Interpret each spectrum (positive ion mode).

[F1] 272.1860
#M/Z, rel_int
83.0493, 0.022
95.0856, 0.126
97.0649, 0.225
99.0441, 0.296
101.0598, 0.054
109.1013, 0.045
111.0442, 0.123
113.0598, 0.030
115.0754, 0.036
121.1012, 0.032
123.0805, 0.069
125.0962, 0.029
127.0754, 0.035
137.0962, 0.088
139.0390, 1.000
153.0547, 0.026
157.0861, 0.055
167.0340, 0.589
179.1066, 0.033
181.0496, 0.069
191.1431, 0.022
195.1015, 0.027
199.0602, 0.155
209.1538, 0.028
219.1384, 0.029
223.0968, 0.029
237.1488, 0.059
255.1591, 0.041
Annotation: Best ion formula, uncertain: C14H26NO4+. Estimated probability 0.88. Retention 455 s.
Peak formulas, by exact mass: 95.0856 C7H11+; 97.0649 C6H9O+; 99.0441 C5H7O2+; 101.0598 C5H9O2+; 109.1013 C8H13+; 111.0442 C6H7O2+; 137.0962 C9H13O+; 139.0390 C7H7O3+; 157.0861 C8H13O3+; 237.1488 C14H21O3+ (H2O + NH3 lost); 255.1591 C14H23O4+ (NH3 lost)

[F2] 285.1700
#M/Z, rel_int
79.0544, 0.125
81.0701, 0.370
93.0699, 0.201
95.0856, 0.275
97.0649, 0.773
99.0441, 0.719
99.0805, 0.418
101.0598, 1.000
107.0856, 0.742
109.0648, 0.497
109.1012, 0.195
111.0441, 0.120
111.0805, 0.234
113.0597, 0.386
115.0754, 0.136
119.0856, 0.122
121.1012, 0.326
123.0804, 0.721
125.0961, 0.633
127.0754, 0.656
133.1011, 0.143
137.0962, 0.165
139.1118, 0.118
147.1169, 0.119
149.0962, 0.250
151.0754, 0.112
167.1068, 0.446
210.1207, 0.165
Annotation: Likely formula C15H24O5 ([M+H]+, ion C15H25O5+). Estimated probability 0.73. Retention 459 s.
Peak formulas, by exact mass: 79.0544 C6H7+; 81.0701 C6H9+; 93.0699 C7H9+; 95.0856 C7H11+; 97.0649 C6H9O+; 99.0441 C5H7O2+; 99.0805 C6H11O+; 101.0598 C5H9O2+; 107.0856 C8H11+; 109.0648 C7H9O+; 109.1012 C8H13+; 111.0441 C6H7O2+; 111.0805 C7H11O+; 113.0597 C6H9O2+; 115.0754 C6H11O2+; 119.0856 C9H11+; 125.0961 C8H13O+; 127.0754 C7H11O2+; 133.1011 C10H13+; 137.0962 C9H13O+; 139.1118 C9H15O+; 147.1169 C11H15+; 149.0962 C10H13O+; 151.0754 C9H11O2+; 167.1068 C10H15O2+

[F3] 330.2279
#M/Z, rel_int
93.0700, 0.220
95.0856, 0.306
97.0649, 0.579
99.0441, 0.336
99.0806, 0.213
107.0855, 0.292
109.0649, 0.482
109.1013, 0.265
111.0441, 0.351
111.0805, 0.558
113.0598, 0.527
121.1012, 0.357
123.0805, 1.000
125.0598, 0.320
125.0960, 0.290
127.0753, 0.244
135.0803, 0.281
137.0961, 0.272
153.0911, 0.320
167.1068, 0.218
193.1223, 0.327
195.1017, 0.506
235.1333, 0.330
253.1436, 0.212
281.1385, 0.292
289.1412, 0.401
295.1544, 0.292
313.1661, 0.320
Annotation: Best ion formula, uncertain: C17H32NO5+. Estimated probability 0.84. Retention 467 s.
Peak formulas, by exact mass: 93.0700 C7H9+; 95.0856 C7H11+; 97.0649 C6H9O+; 99.0441 C5H7O2+; 99.0806 C6H11O+; 107.0855 C8H11+; 109.0649 C7H9O+; 109.1013 C8H13+; 111.0441 C6H7O2+; 111.0805 C7H11O+; 113.0598 C6H9O2+; 125.0598 C7H9O2+; 125.0960 C8H13O+; 127.0753 C7H11O2+; 135.0803 C9H11O+; 137.0961 C9H13O+; 153.0911 C9H13O2+; 167.1068 C10H15O2+; 235.1333 C14H19O3+ (C3H13NO2 lost); 253.1436 C14H21O4+ (C3H11NO lost)

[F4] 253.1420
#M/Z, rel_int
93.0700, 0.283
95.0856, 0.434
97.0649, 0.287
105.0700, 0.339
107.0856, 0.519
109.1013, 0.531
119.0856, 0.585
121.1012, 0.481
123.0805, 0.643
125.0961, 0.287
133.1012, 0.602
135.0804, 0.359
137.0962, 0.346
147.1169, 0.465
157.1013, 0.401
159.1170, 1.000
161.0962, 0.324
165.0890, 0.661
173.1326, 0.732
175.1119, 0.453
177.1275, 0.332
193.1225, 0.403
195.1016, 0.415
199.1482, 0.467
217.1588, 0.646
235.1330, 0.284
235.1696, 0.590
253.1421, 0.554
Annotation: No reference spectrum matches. Formula: undetermined. Low-mass fragments fit 173.1326 C13H17+, 159.1170 C12H15+, 147.1169 C11H15+, 137.0962 C9H13O+, 135.0804 C9H11O+, 133.1012 C10H13+, 125.0961 C8H13O+, 119.0856 C9H11+, 109.1013 C8H13+, 107.0856 C8H11+, 105.0700 C8H9+, 97.0649 C6H9O+, 95.0856 C7H11+, 93.0700 C7H9+. Retention 469 s.

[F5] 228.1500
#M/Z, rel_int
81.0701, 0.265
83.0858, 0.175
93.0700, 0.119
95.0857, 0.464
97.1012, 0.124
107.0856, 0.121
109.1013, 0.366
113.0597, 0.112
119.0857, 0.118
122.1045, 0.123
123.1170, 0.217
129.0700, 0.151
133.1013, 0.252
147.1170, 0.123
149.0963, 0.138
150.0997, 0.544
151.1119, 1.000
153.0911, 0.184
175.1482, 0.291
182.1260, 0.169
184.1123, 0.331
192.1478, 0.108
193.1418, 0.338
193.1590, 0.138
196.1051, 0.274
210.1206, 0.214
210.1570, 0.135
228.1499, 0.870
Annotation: Best ion formula, uncertain: C14H18N3+. The call may need more than this one scan. Retention 474 s.

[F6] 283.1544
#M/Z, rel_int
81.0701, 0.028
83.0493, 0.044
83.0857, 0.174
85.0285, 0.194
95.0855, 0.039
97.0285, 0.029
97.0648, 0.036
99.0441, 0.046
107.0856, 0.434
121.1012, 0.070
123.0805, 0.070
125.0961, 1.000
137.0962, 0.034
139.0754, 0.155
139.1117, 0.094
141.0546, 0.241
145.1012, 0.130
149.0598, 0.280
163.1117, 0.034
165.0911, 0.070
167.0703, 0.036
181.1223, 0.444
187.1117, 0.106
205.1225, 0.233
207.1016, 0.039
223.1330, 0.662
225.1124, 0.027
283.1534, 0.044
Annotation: Likely formula C15H22O5 ([M+H]+, ion C15H23O5+). Estimated probability 0.89. Retention 478 s.
Peak formulas, by exact mass: 83.0493 C5H7O+; 83.0857 C6H11+; 85.0285 C4H5O2+; 99.0441 C5H7O2+; 107.0856 C8H11+; 125.0961 C8H13O+; 139.0754 C8H11O2+; 139.1117 C9H15O+; 141.0546 C7H9O3+; 145.1012 C11H13+; 149.0598 C9H9O2+; 165.0911 C10H13O2+; 181.1223 C11H17O2+; 187.1117 C13H15O+ (C2H8O4 lost); 205.1225 C13H17O2+ (C2H6O3 lost); 223.1330 C13H19O3+ (C2H4O2 lost); 283.1534 precursor

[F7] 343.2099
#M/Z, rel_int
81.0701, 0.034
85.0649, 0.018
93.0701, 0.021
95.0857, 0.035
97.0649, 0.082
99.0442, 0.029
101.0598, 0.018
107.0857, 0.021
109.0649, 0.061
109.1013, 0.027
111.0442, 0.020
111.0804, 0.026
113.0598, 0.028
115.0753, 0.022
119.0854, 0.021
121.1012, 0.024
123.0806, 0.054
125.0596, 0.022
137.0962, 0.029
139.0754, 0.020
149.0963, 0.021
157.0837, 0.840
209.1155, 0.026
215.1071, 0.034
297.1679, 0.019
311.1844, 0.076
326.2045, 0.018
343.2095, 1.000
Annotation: Likely formula C16H32O6 ([M+Na]+, ion C16H32NaO6+). This ion alone may not settle the call. Estimated probability 0.74. Retention 480 s.
Peak formulas, by exact mass: 81.0701 C6H9+; 95.0857 C7H11+; 97.0649 C6H9O+; 109.0649 C7H9O+; 157.0837 C6H14NaO3+; 343.2095 precursor

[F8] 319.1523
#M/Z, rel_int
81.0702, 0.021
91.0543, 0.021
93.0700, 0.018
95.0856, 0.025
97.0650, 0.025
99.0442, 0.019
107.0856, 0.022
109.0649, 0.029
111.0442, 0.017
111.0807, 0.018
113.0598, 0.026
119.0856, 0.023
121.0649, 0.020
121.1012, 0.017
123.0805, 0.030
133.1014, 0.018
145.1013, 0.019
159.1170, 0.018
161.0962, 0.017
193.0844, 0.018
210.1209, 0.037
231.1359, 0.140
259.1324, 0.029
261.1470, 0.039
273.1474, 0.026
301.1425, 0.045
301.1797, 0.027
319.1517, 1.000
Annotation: Best ion formula, uncertain: C16H24NaO5+. Estimated probability 0.58. Retention 480 s.
Peak formulas, by exact mass: 81.0702 C6H9+; 91.0543 C7H7+; 93.0700 C7H9+; 95.0856 C7H11+; 97.0650 C6H9O+; 99.0442 C5H7O2+; 107.0856 C8H11+; 109.0649 C7H9O+; 111.0442 C6H7O2+; 111.0807 C7H11O+; 113.0598 C6H9O2+; 119.0856 C9H11+; 121.0649 C8H9O+; 133.1014 C10H13+; 145.1013 C11H13+; 159.1170 C12H15+; 161.0962 C11H13O+; 193.0844 C9H14NaO3+; 231.1359 C13H20NaO2+ (C3H4O3 lost); 259.1324 C16H19O3+ (H5NaO2 lost); 261.1470 C14H22NaO3+ (C2H2O2 lost); 319.1517 precursor

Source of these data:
Source given for the study: environmental samples
Instrument: Q Exactive
Study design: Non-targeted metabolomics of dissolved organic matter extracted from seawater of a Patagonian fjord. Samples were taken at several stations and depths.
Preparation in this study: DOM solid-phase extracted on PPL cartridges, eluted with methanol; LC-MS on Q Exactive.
Extract: PPL solid-phase extraction, methanol
Setting: water depth 2 m
Material: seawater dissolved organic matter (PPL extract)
Dataset: DOM - Patagonia Fjord
Accession: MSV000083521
